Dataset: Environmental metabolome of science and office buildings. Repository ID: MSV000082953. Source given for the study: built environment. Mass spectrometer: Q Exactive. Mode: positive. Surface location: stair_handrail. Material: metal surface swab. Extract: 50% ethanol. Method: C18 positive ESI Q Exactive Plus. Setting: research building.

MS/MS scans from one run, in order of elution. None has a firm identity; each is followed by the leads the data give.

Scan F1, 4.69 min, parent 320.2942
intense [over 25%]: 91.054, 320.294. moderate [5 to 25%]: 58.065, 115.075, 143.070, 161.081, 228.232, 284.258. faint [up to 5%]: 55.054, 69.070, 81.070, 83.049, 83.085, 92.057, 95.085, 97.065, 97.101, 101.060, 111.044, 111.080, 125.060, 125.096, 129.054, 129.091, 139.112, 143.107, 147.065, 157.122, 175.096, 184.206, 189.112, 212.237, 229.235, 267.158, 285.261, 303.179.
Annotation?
The ion is C21H38NO+. Likely class: Benzene and substituted derivatives. (p = 0.99).
Candidates for C21H38NO [M]+, with the chance of each: 0.21 benzyl-(2-hydroxydodecyl)-dimethylazanium, CCCCCCCCCCC(O)C[N+](C)(C)Cc1ccccc1 | 0.15 benzyl-(5-hydroxydodecyl)-dimethylazanium, CCCCCCCC(O)CCCC[N+](C)(C)Cc1ccccc1 | 0.14 benzyl-(7-hydroxydodecyl)-dimethylazanium, CCCCCC(O)CCCCCC[N+](C)(C)Cc1ccccc1 | 0.50 none of these

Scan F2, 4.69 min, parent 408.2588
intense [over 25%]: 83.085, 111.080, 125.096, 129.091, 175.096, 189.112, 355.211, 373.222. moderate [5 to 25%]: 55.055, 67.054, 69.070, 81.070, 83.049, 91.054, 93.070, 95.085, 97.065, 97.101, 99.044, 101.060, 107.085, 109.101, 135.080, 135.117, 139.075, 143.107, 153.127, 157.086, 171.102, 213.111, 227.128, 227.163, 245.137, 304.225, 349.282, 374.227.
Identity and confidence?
Precursor loses H2O + NH3 to 373.222. Tentative composition C19H38NO8+.

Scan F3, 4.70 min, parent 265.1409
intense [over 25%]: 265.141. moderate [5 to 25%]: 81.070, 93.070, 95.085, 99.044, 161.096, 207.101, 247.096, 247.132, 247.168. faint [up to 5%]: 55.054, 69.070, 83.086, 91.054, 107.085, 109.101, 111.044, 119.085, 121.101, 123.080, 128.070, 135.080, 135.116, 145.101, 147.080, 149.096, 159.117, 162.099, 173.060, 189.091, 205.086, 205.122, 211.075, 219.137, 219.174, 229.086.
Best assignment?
The ion is C13H22NaO4+. Another ion of the same compound would help confirm this. (p = 0.95)

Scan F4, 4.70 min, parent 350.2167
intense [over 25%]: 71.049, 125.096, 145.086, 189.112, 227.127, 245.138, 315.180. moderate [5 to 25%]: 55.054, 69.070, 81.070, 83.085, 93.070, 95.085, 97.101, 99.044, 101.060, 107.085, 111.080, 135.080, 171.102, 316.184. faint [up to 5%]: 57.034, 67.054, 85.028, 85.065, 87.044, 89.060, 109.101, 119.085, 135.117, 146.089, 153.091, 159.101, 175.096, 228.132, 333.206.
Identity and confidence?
Precursor loses H2O + NH3 to 315.180. Tentative composition C16H32NO7+.

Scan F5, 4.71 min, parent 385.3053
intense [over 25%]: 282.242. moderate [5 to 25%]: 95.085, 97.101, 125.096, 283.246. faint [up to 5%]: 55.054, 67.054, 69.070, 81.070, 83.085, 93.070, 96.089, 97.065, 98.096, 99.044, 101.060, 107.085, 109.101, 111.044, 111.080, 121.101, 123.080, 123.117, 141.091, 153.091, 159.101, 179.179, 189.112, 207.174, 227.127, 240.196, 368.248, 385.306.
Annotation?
Likely formula C21H40N2O4 ([M+H]+, ion C21H41N2O4+). Likely class: Carboxylic acids and derivatives. (p = 0.74)

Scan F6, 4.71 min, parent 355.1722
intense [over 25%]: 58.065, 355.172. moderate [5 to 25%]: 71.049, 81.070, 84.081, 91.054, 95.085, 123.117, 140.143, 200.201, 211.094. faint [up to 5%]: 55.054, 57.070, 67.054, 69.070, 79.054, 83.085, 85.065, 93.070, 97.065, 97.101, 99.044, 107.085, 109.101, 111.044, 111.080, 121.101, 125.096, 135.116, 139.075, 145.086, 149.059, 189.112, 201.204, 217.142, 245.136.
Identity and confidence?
Tentative composition C16H28NaO7+.

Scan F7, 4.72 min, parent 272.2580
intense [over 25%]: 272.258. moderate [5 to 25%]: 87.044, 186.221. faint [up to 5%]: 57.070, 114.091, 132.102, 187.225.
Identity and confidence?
[M]+ of C16H34NO2; probably 3-carboxypropyl-decyl-dimethylazanium, CCCCCCCCCC[N+](C)(C)CCCC(=O)O or a near isomer. Likely class: Fatty Acyls. (p = 0.76).
Candidates for C16H34NO2 [M]+, with the chance of each: 0.76 3-carboxypropyl-decyl-dimethylazanium, CCCCCCCCCC[N+](C)(C)CCCC(=O)O | 0.24 none of these

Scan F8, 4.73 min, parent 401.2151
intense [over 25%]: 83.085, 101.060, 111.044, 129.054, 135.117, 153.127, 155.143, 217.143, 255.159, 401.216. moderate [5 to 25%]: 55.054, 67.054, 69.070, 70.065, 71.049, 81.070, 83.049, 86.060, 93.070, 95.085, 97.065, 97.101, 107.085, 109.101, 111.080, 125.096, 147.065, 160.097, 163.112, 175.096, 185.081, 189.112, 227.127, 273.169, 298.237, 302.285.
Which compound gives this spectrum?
Precursor loses C6H10O4 to 255.159. Fragments with one fitting formula: 153.127 C10H17O+, 135.117 C10H15+, 129.054 C6H9O3+, 111.044 C6H7O2+, 101.060 C5H9O2+. Tentative formulas, best first: C19H30N4NaO4+ (100% of fragment height). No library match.
